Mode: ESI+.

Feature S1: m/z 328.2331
328.234		72 precursor
311.122		68
301.047		80
284.178		143
283.175		999 C12H27O7+ loss of C2H7N
283.147		66
255.046		55
239.151		43
217.078		65
205.039		93
199.067		42
195.126		53
187.028		73
177.112		249 C8H17O4+
134.091		55
133.086		588 C6H13O3+
90.064		40
89.060		793 C4H9O2+
Call: [M+NH4]+ of C14H30O7; best candidate, uncertain: CCOCCOCCOCCOCCOCCOCCO. Likely class: Organooxygen compounds. (p = 0.60). Retention time: 1.0 min.
Chance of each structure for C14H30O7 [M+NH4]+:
CCOCCOCCOCCOCCOCCOCCO (60%)
other (40%)

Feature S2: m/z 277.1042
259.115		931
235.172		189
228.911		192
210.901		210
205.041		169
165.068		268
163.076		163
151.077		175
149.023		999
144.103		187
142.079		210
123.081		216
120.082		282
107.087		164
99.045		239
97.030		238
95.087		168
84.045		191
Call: Fragments with one fitting formula: 144.103 C7H14NO2+, 123.081 C8H11O+, 84.045 C4H6NO+. Retention time: 1.1 min.

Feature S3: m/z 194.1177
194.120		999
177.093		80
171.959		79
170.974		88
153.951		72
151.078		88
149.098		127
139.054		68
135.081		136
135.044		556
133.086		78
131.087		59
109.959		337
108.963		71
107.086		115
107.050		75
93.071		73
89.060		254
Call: Mass differences fit C3H9N to 135.044. Fragments with one fitting formula: 135.081 C9H11O+, 107.086 C8H11+, 107.050 C7H7O+, 89.060 C4H9O2+. Retention time: 1.1 min.

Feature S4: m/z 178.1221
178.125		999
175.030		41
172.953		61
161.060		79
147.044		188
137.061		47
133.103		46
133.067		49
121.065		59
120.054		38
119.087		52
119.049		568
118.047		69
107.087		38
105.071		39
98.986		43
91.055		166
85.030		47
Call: Mass differences fit C3H9N to 119.049. Fragments with one fitting formula: 121.065 C8H9O+, 91.055 C7H7+. Retention time: 1.1 min.

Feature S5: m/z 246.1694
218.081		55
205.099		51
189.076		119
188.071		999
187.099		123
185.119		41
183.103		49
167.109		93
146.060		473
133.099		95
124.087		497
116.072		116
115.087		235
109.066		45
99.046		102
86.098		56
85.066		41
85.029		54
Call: Tentative composition C12H24NO4+. A better scan would help confirm this. Some main peaks are unassigned, so the spectrum may be mixed. Retention time: 1.1 min.

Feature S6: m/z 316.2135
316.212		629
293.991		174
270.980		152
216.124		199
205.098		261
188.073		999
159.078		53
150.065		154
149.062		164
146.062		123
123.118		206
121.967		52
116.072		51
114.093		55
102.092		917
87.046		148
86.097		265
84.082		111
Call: Tentative composition C16H30NO5+. A better scan would help confirm this. Some main peaks are unassigned, so the spectrum may be mixed. Retention time: 1.1 min.

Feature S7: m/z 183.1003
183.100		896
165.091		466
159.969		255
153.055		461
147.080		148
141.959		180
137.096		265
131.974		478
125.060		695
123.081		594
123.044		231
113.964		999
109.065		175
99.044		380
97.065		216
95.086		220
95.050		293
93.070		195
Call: Mass differences fit H2O to 165.091, 2 H2O to 147.080, CH2O2 to 137.096. Fragments with one fitting formula: 123.081 C8H11O+, 123.044 C7H7O2+, 109.065 C7H9O+, 99.044 C5H7O2+, 97.065 C6H9O+, 95.086 C7H11+, 95.050 C6H7O+, 93.070 C7H9+. Retention time: 1.1 min.

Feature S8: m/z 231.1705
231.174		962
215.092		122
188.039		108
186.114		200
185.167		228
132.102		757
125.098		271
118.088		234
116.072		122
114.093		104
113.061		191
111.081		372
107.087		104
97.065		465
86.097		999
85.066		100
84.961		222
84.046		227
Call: Tentative formulas, best first: C11H23N2O3+ (score 0.59, explains 34%). Top candidate: [M+H]+ of C11H22N2O3. Assuming C11H23N2O3+: fragment formulas: 132.102 C6H14NO2+, 111.081 C7H11O+, 97.065 C6H9O+, 86.097 C5H12N+. Retention time: 1.1 min.

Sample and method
Organism or sample type: Homo sapiens
Acquired on: Q Exactive
Preparation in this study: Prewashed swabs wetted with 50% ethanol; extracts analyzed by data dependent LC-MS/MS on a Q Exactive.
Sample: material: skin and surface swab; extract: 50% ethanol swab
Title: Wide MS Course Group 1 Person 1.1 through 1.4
